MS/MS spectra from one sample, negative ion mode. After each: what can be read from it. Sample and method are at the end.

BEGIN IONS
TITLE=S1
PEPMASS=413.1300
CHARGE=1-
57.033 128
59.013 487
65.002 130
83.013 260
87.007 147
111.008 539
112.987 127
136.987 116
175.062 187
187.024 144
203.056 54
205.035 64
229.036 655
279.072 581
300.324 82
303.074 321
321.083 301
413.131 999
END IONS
Composition C15H25O13-; not identified further. Retention 423 s.

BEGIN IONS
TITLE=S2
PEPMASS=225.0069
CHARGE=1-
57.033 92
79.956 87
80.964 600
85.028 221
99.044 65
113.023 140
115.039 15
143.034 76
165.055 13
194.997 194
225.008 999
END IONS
Ion formula probably C6H9O7S-. This spectrum alone may not be enough to confirm it. Retention 428 s.

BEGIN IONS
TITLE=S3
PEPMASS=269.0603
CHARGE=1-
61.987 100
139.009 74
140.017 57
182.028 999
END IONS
[M-H]- of C11H14N2O4S, probably 3-(Cystein-S-yl)paracetamol, CC(=O)Nc1ccc(O)c(SCC(N)C(=O)O)c1. Class: Carboxylic acids and derivatives. Estimated probability 0.72. Retention 462 s.
Ranked candidates for C11H14N2O4S [M-H]-: 0.72 3-(Cystein-S-yl)paracetamol, CC(=O)Nc1ccc(O)c(SCC(N)C(=O)O)c1; 0.06 CC(=O)Nc1ccc(O)cc1SCC(N)C(=O)O; 0.22 other
Peaks: 182.028: C8H8NO2S- (piece *Sc1cc(NC(C)=O)ccc1O)

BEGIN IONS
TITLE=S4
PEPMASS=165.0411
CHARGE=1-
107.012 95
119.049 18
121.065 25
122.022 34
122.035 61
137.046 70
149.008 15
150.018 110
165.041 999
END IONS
Losses from the precursor: CO to 137.046, HNCO to 122.035. Retention 467 s.

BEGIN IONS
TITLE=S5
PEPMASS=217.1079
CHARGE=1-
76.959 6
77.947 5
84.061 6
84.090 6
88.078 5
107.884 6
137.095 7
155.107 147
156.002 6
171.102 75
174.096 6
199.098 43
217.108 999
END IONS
Losses from the precursor: H2O to 199.098, CH2O2 to 171.102. Retention 502 s.

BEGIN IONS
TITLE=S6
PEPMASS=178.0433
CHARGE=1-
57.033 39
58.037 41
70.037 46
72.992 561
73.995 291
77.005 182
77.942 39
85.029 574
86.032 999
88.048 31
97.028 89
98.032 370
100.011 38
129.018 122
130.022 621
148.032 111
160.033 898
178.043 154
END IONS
Losses from the precursor: H2O to 160.033, CH2O to 148.032. Retention 581 s.

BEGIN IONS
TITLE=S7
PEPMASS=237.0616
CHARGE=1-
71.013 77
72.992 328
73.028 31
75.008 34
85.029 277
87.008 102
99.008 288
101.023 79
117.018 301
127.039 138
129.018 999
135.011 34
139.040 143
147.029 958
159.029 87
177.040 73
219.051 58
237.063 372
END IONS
Ion formula probably C8H13O8-. Another ion of the same compound would help confirm this. Retention 637 s.

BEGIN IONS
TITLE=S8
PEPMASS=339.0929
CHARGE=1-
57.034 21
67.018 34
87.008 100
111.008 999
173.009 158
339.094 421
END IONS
Ion C12H19O11-, likely [M-H]- of C12H20O11; structure open. Retention 679 s.

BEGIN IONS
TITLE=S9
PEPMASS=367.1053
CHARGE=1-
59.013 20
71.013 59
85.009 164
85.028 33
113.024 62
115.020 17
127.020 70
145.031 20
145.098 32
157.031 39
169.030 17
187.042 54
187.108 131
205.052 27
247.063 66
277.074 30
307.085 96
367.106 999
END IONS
Losses from the precursor: C2H4O2 to 307.085, C6H10O5 to 205.052, C6H12O6 to 187.042. Retention 685 s.

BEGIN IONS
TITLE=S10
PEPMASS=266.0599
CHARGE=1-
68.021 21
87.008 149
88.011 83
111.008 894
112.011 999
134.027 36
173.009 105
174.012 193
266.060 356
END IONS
Ion formula probably C9H13O9-. The selected precursor is its M+1 isotope peak. Retention 717 s.

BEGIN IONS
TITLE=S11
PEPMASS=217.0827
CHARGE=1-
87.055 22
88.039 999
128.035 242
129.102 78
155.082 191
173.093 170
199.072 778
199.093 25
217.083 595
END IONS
Losses from the precursor: H2O to 199.072, CO2 to 173.093, C5H7NO3 to 88.039. Small ions: 173.093 C7H13N2O3-. Retention 720 s.

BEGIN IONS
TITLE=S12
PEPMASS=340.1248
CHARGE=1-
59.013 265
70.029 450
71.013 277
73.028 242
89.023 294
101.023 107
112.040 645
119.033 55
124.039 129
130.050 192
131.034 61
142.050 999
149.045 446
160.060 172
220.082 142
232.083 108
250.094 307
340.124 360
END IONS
Ion C12H22NO10-, likely [M-H]- of C12H23NO10; structure open. Retention 774 s.

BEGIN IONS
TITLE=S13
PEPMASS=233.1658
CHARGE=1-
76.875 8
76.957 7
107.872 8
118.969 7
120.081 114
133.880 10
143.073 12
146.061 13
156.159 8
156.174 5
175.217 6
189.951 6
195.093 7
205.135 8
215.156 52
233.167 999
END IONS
Ion C14H21N2O-, likely [M-H]- of C14H22N2O; structure open. Retention 1055 s.

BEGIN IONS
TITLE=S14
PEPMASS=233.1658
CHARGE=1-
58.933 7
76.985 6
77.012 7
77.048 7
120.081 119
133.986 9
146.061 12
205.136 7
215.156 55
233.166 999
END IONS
Ion C14H21N2O-, likely [M-H]- of C14H22N2O; structure open. Retention 1148 s.

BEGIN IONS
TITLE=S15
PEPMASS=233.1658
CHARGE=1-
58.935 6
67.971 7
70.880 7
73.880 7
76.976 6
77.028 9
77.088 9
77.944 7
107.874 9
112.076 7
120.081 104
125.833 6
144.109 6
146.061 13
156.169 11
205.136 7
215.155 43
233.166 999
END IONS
Ion C14H21N2O-, likely [M-H]- of C14H22N2O; structure open. Retention 1524 s.

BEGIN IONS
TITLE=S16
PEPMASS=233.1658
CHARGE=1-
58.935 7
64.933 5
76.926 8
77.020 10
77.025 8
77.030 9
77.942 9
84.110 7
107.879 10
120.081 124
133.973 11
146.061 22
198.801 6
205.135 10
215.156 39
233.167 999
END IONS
Ion C14H21N2O-, likely [M-H]- of C14H22N2O; structure open. Retention 1605 s.

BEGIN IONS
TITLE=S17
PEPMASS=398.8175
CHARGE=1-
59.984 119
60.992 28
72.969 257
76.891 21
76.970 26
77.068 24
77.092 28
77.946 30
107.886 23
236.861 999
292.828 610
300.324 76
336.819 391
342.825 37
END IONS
Likely inorganic or metal-containing ion. Estimated probability 0.80. Retention 1657 s.

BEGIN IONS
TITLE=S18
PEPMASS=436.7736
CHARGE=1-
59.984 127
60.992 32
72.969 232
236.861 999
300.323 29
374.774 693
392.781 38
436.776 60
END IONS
Likely inorganic or metal-containing ion. Estimated probability 0.80. Retention 1657 s.

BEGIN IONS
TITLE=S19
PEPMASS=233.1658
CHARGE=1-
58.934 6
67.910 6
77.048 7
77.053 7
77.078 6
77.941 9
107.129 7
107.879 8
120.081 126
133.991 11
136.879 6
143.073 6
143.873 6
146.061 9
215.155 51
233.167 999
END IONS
Ion C14H21N2O-, likely [M-H]- of C14H22N2O; structure open. Retention 1684 s.

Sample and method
Species: Homo sapiens
Instrument: Thermo Q Exactive HF hybrid Orbitrap
Preparation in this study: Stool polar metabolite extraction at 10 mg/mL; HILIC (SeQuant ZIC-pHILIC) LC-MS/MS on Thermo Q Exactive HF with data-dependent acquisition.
Material: feces
Clinical group: not peanut allergic (tolerant)
Time: infancy
Sample: allergic infant: Tolerant infant; chromatography: HILIC; SeQuant ZIC-pHILIC (150 x 2.1 mm,5um)
Data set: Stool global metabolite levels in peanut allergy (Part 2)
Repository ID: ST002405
